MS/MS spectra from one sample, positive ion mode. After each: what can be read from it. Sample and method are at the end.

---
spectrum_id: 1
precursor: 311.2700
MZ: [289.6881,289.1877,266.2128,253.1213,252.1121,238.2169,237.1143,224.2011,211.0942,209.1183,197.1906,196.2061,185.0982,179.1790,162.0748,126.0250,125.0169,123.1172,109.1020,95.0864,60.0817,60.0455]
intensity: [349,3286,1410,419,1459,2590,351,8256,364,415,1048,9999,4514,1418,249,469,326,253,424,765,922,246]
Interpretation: Mass differences fit C2H7N to 266.2128. Fragments with one fitting formula: 95.0864 C7H11+, 60.0817 C3H10N+. No formula scored well. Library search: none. Elutes at 3888 s.

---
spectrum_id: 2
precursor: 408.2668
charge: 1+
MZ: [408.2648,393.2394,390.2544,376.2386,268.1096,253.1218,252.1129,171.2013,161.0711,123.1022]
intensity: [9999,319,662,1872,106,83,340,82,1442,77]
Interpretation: Ion formula probably C25H34N3O2+. This scan alone may not settle the call. Elutes at 3888 s.

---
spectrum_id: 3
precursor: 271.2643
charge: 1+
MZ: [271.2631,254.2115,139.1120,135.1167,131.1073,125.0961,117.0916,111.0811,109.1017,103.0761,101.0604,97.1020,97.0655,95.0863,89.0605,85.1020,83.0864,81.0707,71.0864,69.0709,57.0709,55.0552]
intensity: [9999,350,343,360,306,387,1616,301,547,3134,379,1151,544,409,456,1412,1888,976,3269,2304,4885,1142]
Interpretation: Fragments with one fitting formula: 131.1073 C7H15O2+, 117.0916 C6H13O2+, 103.0761 C5H11O2+, 101.0604 C5H9O2+, 97.1020 C7H13+, 89.0605 C4H9O2+, 85.1020 C6H13+, 83.0864 C6H11+, 71.0864 C5H11+, 69.0709 C5H9+, 55.0552 C4H7+. No formula scored well. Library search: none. Elutes at 3889 s.

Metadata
Organism or sample type: Streptomyces coelicolor
Acquired on: Diones UltiMate 3000
Preparation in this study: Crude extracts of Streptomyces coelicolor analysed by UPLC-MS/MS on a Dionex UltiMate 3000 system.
Title: Streptomyces data August 2019
Tags: Streptomyces
